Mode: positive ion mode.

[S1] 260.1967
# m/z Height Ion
84.0808 100 C5H10N+
86.0964 22 C5H12N+
101.1074 8 C5H13N2+
129.1023 26 C6H13N2O+
130.0500 15 C5H8NO3+
131.0536 4
147.0764 32 C5H11N2O3+
147.1127 19 C6H15N2O2+
243.1703 20 C12H23N2O3+
260.1969 20 C12H26N3O3+ precursor
Call: Tentatively H-Lys-Leu-OH, CC(C)CC(NC(=O)C(N)CCCCN)C(=O)O or a related isomer (C12H25N3O3, [M+H]+). Class: Carboxylic acids and derivatives. Confidence 0.56. Eluted at 1.3 min.
Possible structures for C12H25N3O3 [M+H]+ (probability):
- H-Lys-Leu-OH, CC(C)CC(NC(=O)C(N)CCCCN)C(=O)O: 0.56
- Lysyl-Isoleucine, CCC(C)C(NC(=O)C(N)CCCCN)C(=O)O: 0.04
- something else: 0.40

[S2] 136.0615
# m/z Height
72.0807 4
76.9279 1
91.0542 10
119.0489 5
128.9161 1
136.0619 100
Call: Best ion formula, uncertain: C5H6N5+. Eluted at 1.3 min.

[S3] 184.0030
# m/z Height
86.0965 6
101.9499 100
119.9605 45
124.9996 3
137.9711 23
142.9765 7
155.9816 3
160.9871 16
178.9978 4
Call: Reads as inorganic or metal-containing ion. Confidence 0.80. Eluted at 1.0 min.

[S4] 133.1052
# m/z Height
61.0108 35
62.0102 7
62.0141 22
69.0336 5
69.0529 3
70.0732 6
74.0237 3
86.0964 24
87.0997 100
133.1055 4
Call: Losses from the precursor: CH2O2 to 87.0997. Eluted at 1.4 min.

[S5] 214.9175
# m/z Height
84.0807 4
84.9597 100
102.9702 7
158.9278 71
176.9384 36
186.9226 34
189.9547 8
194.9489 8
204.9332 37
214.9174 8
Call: Reads as inorganic or metal-containing ion. Confidence 0.80. Eluted at 0.8 min.

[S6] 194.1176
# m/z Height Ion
76.0393 9 C2H6NO2+
84.0808 55 C5H10N+
86.0964 38 C5H12N+
88.0757 36 C4H10NO+
101.1074 6
107.0492 88 C7H7O+
129.1022 100
135.0440 9 C8H7O2+
189.1232 5
194.1176 48 C11H16NO2+ precursor
Call: Ion C11H16NO2+, likely [M+H]+ of C11H15NO2; structure open. Confidence 0.86. Eluted at 1.5 min.

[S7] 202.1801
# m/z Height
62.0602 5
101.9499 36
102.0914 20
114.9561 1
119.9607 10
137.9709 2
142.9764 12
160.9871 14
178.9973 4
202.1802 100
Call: Composition C11H24NO2+; not identified further. Eluted at 1.0 min.

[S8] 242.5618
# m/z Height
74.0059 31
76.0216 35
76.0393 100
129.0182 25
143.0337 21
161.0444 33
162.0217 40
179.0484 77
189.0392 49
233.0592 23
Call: Not annotated. Eluted at 1.2 min.

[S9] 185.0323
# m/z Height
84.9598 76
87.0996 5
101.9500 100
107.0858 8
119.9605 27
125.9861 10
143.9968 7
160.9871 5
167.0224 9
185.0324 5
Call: Composition C5H10KN2O3+; not identified further. This ion alone may not settle the call. Much of the strong signal is not assigned to this ion. Eluted at 1.0 min.

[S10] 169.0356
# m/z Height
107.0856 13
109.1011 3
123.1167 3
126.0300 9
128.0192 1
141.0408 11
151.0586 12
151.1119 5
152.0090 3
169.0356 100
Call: Tentatively Uric acid, O=c1[nH]c(=O)c2[nH]c(O)nc2[nH]1 (C5H4N4O3, [M+H]+). Eluted at 1.2 min.

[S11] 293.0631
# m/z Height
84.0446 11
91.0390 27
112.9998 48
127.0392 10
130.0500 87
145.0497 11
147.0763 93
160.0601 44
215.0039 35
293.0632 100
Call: Losses from the precursor: C6H12O6 to 112.9998. By mass alone: 147.0763 C5H11N2O3+, 145.0497 C6H9O4+, 130.0500 C5H8NO3+, 127.0392 C6H7O3+, 91.0390 C3H7O3+, 84.0446 C4H6NO+. Eluted at 0.9 min.

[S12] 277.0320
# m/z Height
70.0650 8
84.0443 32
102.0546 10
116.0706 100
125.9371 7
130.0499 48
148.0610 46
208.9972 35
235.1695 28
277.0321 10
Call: Composition C8H14KO8+; not identified further. This ion alone may not settle the call. Much of the strong signal is not assigned to this ion. Eluted at 1.1 min.

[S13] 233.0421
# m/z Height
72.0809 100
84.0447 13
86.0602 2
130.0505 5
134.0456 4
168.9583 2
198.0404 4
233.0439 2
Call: By mass alone: 84.0447 C4H6NO+, 72.0809 C4H10N+. Eluted at 0.9 min.

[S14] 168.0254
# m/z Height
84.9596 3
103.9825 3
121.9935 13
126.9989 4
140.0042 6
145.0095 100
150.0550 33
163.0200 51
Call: Reads as magnesium adduct ion (MgC4H6N3O3+). Confidence 0.63. Eluted at 1.0 min.

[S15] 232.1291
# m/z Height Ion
72.0808 15 C4H10N+
87.0553 36 C3H7N2O+
118.0863 14 C5H12NO2+
127.0867 28 C6H11N2O+
152.0707 81 C8H10NO2+
160.0605 19 C6H10NO4+
173.0922 59 C7H13N2O3+
186.1242 17 C8H16N3O2+
198.0761 100
215.1027 25 C9H15N2O4+
Call: Ion C9H18N3O4+, likely [M+H]+ of C9H17N3O4; structure open. Confidence 0.97. Eluted at 1.3 min.
Possible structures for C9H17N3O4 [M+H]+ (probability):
- Asn-Val, CC(C)C(NC(=O)C(N)CC(N)=O)C(=O)O: 0.32
- something else: 0.68

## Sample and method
Organism: Arabidopsis thaliana
Mass spectrometer: Q Exactive
Genotype: tt4-2 mutant
Title: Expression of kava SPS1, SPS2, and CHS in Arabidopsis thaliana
Tags: kava, Piper methysticum
